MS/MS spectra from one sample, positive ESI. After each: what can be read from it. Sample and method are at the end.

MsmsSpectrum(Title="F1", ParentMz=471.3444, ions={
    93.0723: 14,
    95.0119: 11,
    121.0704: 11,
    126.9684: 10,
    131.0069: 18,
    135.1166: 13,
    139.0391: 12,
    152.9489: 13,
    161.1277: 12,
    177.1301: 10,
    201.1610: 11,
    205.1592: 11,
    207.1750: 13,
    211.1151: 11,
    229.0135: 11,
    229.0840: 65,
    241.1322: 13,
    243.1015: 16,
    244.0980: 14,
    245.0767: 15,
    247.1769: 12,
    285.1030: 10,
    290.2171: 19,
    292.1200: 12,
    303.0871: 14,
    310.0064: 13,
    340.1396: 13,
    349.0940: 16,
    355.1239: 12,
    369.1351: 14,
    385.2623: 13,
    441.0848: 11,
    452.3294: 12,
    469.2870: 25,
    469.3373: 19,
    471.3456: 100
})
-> Best ion formula, uncertain: C30H47O4+. This scan alone may not settle the call. Much of the strong signal is not assigned to this ion. tR 9.0 min.

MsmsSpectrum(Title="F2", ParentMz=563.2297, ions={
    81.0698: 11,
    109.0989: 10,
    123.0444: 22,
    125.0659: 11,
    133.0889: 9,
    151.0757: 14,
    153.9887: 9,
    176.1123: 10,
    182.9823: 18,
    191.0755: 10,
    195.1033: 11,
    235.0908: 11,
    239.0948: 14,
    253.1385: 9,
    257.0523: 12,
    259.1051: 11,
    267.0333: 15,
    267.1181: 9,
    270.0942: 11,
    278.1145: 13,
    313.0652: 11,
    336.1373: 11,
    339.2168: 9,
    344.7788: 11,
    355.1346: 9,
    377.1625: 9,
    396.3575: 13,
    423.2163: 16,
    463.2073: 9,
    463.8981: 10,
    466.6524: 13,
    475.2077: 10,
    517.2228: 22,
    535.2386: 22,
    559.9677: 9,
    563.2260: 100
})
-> Best ion formula, uncertain: C33H31N4O5+. This scan alone may not settle the call. tR 9.0 min.

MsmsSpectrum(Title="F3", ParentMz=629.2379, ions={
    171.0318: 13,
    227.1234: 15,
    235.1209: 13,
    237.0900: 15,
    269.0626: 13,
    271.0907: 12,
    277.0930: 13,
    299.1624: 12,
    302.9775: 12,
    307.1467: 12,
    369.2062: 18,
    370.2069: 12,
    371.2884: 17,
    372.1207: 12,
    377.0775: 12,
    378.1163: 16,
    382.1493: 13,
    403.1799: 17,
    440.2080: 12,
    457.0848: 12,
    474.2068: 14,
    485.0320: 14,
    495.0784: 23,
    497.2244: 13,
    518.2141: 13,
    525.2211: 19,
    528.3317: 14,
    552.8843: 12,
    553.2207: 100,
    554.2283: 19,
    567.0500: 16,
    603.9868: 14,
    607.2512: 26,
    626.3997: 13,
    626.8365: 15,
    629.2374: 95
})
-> Best ion formula, uncertain: C35H34N4NaO6+. This scan alone may not settle the call. Confidence 0.75. tR 9.1 min.
Peaks:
  227.1234: C7H19N2O6+
  235.1209: C14H16N2Na+
  237.0900: C14H11N3O+•
  269.0626: C8H12N3NaO6+•
  271.0907: C9H16N2NaO6+
  277.0930: C12H13N4O4+
  299.1624: C17H24NaO3+
  382.1493: C19H23N2NaO5+•
  474.2068: C32H28NO3+
  497.2244: C34H29N2O2+
  553.2207: C33H30N4NaO3+ loss of C2H4O3
  629.2374: precursor

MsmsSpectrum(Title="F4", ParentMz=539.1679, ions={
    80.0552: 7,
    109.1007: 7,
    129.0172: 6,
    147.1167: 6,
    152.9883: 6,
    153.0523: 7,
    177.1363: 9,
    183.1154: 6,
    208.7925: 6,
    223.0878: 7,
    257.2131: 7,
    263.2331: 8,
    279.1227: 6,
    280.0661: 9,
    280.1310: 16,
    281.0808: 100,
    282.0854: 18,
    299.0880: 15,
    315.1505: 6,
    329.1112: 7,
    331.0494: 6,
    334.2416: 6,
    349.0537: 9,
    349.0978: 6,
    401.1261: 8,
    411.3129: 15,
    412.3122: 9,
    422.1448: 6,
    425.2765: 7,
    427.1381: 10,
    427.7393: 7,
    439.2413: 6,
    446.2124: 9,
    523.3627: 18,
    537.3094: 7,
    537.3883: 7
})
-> Best ion formula, uncertain: C30H28NaO8+. Confidence 0.81. tR 9.1 min.
Peaks:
  109.1007: C8H13+
  147.1167: C11H15+
  153.0523: C6H10NaO3+
  279.1227: C15H19O5+
  280.1310: C15H20O5+•
  281.0808: C17H13O4+
  299.0880: C15H16NaO5+

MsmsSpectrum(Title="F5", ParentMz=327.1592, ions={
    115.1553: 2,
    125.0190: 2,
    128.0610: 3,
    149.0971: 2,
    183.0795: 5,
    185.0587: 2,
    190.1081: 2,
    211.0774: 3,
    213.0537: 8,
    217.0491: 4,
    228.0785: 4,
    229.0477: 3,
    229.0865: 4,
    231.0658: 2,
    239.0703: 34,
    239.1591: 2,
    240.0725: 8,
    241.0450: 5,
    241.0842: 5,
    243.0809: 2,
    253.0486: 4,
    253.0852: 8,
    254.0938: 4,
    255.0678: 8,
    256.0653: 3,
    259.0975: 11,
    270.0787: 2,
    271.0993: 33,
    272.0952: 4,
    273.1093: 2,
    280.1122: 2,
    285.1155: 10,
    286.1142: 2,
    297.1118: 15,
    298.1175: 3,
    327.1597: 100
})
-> The ion is C20H23O4+. This scan alone may not settle the call. tR 9.1 min.

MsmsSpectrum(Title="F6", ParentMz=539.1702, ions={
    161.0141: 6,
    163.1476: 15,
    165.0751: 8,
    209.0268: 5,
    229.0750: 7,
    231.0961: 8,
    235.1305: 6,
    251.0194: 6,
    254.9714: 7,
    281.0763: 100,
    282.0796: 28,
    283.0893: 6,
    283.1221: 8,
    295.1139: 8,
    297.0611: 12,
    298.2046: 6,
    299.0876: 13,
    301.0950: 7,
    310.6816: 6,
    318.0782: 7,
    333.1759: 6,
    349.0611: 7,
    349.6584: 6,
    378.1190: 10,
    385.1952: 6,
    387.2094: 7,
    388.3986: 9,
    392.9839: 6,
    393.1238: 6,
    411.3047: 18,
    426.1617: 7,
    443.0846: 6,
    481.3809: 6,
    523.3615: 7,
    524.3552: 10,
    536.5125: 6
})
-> The ion is C30H28NaO8+. This scan alone may not settle the call. tR 9.0 min.

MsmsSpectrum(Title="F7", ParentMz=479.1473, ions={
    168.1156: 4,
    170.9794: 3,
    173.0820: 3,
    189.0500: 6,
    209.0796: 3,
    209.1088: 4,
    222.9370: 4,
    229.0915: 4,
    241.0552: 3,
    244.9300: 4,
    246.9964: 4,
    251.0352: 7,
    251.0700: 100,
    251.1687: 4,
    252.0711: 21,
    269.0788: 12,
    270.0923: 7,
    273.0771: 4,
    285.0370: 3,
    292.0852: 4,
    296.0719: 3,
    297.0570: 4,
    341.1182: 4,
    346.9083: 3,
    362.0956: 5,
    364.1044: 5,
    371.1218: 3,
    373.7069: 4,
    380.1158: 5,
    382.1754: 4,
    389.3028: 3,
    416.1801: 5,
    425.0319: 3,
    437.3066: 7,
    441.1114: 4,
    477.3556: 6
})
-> Best ion formula, uncertain: C25H23N2O8+. This scan alone may not settle the call. Confidence 0.59. tR 9.0 min.
Peaks:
  189.0500: C6H9N2O5+
  251.0700: C16H11O3+
  270.0923: C19H12NO+
  273.0771: C15H13O5+
  364.1044: C17H18NO8+

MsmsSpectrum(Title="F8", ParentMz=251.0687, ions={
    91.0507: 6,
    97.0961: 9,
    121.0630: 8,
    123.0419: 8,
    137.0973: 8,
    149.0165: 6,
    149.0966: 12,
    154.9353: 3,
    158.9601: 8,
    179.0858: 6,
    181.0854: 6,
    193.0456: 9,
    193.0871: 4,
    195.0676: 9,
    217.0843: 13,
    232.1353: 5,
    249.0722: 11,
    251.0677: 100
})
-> Best ion formula, uncertain: C14H12NaO3+. This scan alone may not settle the call. tR 9.1 min.

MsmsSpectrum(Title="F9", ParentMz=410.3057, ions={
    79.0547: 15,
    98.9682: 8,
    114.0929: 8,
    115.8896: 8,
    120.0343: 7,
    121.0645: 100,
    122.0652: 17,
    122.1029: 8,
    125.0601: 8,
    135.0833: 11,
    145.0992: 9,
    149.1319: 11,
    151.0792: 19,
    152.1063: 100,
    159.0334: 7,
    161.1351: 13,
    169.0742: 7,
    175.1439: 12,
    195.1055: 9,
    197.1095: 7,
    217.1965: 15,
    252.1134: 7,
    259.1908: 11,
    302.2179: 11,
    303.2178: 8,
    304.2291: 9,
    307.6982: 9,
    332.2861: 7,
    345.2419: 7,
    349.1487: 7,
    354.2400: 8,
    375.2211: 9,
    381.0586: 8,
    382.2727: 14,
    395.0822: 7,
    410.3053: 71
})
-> Likely formula C27H39NO2 ([M+H]+, ion C27H40NO2+). Confidence 0.78. tR 9.0 min.
Peaks:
  79.0547: C6H7+
  121.0645: C8H9O+
  125.0601: C7H9O2+
  149.1319: C11H17+
  152.1063: C9H14NO+
  382.2727: C25H36NO2+ loss of C2H4
  410.3053: precursor

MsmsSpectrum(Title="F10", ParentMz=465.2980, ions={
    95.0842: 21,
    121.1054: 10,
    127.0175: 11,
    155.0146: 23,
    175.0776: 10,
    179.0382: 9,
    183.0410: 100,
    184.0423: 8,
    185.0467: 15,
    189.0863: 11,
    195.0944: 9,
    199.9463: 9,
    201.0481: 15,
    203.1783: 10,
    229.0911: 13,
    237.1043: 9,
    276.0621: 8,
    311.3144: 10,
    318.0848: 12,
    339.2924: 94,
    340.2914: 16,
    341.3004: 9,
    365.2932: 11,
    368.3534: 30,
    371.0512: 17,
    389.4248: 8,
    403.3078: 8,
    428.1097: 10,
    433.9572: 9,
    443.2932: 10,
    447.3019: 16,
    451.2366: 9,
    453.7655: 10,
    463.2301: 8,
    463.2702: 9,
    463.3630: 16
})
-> Best ion formula, uncertain: C23H46O7P+. tR 9.1 min.

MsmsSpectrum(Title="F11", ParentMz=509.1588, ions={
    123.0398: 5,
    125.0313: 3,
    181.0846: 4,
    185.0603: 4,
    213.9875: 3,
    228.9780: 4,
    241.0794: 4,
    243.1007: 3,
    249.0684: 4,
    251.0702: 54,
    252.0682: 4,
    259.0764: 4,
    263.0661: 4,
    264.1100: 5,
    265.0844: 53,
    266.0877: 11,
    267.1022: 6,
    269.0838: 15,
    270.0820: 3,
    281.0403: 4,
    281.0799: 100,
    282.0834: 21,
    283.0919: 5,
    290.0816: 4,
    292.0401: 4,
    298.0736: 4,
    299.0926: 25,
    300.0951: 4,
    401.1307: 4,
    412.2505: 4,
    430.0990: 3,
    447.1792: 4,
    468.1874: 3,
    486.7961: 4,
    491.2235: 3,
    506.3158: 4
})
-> Likely metal adduct ion. Confidence 0.57. tR 9.0 min.

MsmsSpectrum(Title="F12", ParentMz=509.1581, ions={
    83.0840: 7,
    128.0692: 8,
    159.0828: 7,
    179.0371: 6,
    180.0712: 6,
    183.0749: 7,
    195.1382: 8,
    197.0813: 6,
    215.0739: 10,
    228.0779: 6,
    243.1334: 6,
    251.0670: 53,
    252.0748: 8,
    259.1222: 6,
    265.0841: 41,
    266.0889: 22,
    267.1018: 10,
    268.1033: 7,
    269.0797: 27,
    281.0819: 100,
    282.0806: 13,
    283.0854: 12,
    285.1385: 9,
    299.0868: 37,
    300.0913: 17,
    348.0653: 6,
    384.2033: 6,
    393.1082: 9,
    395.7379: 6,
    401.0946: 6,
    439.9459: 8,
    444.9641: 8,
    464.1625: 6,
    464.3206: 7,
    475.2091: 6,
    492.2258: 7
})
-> Likely formula C29H26O7 ([M+Na]+, ion C29H26NaO7+). This scan alone may not settle the call. Confidence 0.86. tR 9.0 min.
Peaks:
  197.0813: C10H13O4+
  251.0670: C14H12NaO3+
  265.0841: C15H14NaO3+
  267.1018: C17H15O3+
  281.0819: C17H13O4+
  393.1082: C24H18NaO4+

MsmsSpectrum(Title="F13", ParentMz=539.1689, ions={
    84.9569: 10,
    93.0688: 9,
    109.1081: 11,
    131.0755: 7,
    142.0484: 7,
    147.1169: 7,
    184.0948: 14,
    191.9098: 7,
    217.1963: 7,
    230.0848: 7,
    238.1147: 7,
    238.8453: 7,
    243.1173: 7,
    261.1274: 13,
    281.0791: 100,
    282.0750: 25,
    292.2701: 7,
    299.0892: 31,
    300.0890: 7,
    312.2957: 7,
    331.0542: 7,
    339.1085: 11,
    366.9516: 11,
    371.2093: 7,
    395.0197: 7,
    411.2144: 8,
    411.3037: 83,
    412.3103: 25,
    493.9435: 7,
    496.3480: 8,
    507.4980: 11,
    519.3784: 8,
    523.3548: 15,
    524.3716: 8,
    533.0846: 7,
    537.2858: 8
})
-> The ion is C30H28NaO8+. This scan alone may not settle the call. tR 9.1 min.

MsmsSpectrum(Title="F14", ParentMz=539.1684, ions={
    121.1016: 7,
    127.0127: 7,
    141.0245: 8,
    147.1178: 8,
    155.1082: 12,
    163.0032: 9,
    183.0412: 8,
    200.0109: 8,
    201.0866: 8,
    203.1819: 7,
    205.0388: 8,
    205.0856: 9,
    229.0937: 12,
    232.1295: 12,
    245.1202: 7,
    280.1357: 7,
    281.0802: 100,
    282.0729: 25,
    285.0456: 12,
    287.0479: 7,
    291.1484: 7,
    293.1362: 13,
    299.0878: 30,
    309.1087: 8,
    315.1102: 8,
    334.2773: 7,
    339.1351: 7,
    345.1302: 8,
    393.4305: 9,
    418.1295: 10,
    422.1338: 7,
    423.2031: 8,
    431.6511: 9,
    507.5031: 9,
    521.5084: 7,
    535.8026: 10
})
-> The ion is C30H28NaO8+. This scan alone may not settle the call. Confidence 0.94. tR 9.1 min.
Peaks:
  121.1016: C9H13+
  147.1178: C11H15+
  183.0412: C10H8NaO2+
  205.0856: C12H13O3+
  281.0802: C17H13O4+
  282.0729: C13H14O7+•
  299.0878: C15H16NaO5+
  309.1087: C17H18NaO4+
  339.1351: C22H20NaO2+

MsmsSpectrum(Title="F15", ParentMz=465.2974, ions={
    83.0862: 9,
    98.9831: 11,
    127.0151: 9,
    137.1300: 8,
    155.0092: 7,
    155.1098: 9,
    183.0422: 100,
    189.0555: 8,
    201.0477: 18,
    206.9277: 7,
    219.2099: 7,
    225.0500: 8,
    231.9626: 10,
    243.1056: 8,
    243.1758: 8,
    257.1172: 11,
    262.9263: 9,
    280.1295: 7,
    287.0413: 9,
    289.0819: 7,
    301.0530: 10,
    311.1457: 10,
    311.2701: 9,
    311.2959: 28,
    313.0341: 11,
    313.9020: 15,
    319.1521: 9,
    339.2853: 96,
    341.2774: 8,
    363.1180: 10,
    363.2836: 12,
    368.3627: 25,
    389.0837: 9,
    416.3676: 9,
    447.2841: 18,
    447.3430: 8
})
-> Best ion formula, uncertain: C23H46O7P+. tR 9.1 min.

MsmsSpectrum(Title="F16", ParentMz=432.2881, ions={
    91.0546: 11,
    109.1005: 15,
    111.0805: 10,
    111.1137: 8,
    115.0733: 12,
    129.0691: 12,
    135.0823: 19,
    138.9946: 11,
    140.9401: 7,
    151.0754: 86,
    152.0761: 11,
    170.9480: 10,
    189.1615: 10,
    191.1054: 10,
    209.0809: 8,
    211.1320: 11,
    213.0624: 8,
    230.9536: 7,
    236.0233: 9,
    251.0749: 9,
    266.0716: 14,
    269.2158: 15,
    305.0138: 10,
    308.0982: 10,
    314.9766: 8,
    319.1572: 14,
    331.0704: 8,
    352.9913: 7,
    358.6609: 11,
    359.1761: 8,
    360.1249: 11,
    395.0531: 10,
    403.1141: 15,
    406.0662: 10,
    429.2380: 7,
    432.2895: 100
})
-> The ion is C27H39NNaO2+. This ion alone may not settle the call. tR 9.0 min.

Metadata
Organism or sample type: Citrus sinensis
Mass spectrometer: maXis 4G
Preparation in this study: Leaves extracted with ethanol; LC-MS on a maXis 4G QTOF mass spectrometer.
Material: leaf
Method: maXis 4G LC-MS
Extract: ethanol
Dataset: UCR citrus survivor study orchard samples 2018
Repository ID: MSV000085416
